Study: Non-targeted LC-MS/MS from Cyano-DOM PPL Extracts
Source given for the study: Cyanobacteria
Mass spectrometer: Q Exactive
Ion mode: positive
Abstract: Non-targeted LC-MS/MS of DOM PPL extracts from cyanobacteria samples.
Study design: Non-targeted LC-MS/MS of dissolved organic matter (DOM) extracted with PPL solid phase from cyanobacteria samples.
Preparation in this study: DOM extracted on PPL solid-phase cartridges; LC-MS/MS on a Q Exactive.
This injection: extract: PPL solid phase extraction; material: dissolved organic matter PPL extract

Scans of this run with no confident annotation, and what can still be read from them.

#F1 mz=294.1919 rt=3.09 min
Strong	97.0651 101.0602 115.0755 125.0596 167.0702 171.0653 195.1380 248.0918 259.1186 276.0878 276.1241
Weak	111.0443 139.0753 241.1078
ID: Ion C13H28NO6+, likely [M+NH4]+ of C13H24O6; structure open. Estimated probability 0.82.

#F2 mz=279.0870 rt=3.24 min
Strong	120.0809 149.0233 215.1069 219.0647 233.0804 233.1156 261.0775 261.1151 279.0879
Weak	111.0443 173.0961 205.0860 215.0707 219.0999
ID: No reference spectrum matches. Formula candidates: C6H21N2O6P2+, score 0.12. Precursor loses H2O to 261.0775, CH2O2 to 233.0804, C2H4O2 to 219.0647, C2H2O3 to 205.0860. By mass alone: 120.0809 C8H10N+. Often a marker: 120.0809 (phenylalanine immonium); isomers are possible.

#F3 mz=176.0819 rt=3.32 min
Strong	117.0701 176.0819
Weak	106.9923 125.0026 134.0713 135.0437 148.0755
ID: Ion C9H10N3O+, likely [M+H]+ of C9H9N3O; structure open.

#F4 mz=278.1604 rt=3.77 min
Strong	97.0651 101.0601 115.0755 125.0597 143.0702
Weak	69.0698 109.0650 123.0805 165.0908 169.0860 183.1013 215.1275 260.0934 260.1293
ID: Assigned ions: 125.0597 C7H9O2+, 115.0755 C6H11O2+, 101.0601 C5H9O2+, 97.0651 C6H9O+. Ion C12H24NO6+, likely [M+NH4]+ of C12H20O6; structure open. Estimated probability 0.89.

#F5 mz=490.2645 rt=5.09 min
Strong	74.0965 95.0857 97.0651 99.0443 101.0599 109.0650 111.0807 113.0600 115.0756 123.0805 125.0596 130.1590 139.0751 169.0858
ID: Fragment formulas: 123.0805 C8H11O+, 99.0443 C5H7O2+, 97.0651 C6H9O+. Tentative composition C23H40NO10+. Estimated probability 0.57.

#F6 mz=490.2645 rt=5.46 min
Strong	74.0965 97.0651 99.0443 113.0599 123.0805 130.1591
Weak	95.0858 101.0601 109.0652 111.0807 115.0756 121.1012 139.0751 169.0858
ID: Tentative composition C23H40NO10+. Estimated probability 0.57.

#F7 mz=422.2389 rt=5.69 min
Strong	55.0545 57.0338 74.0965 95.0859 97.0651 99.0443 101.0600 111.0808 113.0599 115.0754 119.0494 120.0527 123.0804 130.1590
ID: Tentative composition C19H36NO9+. Estimated probability 0.82.

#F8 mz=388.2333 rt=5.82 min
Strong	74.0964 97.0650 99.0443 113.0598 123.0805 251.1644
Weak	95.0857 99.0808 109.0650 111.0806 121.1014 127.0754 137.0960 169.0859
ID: Tentative composition C19H34NO7+. Estimated probability 0.80.

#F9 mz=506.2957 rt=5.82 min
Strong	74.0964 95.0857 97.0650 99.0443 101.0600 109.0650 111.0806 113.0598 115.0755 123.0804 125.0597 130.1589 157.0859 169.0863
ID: Tentative composition C24H44NO10+. This ion alone may not settle the call. Estimated probability 0.51.

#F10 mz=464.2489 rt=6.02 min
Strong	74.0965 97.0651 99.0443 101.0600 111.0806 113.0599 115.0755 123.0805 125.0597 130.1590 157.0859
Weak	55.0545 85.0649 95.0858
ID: Tentative composition C21H38NO10+. The call may need more than this one scan. Estimated probability 0.51.

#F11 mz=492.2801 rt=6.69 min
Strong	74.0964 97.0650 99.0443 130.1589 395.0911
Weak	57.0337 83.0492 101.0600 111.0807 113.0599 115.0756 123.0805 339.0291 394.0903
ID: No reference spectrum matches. Formula candidates: C23H42NO10+, score 0.16; C27H42NO5S+, score 0.10. By mass alone: 130.1589 C8H20N+, 101.0600 C5H9O2+, 74.0964 C4H12N+.

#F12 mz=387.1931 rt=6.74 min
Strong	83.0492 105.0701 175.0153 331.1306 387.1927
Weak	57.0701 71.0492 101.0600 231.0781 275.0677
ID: Tentative composition C21H27N2O5+. A better scan would help confirm this. Estimated probability 0.73.

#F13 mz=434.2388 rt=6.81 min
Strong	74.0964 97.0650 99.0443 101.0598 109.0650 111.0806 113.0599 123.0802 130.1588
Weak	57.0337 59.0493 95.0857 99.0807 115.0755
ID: Tentative composition C20H36NO9+. Estimated probability 0.62.

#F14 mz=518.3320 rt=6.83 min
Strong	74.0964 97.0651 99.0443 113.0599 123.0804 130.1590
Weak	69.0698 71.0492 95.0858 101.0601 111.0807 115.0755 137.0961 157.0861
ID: Tentative composition C26H48NO9+. Estimated probability 0.89.

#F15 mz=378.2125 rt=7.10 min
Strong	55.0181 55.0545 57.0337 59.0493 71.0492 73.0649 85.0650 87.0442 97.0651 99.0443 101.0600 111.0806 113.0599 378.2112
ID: Ion C17H32NO8+, likely [M+NH4]+ of C17H28O8; structure open. A better scan would help confirm this. Estimated probability 0.80.
Ranked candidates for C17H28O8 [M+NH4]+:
C(OCC(COCC1CO1)(COCC1CO1)COCC1CO1)C1CO1: 10%
something else: 90%

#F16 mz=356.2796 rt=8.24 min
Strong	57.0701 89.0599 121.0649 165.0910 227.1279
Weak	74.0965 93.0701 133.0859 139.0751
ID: Likely CC(C)(C)CC(C)(C)c1ccc(OCCOCCOCCO)cc1 (C20H34O4, [M+NH4]+). Estimated probability 0.73.
Ranked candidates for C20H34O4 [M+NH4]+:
CC(C)(C)CC(C)(C)c1ccc(OCCOCCOCCO)cc1: 73%
something else: 27%

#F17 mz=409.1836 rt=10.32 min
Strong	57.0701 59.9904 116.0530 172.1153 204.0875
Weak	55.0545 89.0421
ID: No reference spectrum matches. No formula scored well. By mass alone: 57.0701 C4H9+, 55.0545 C4H7+.
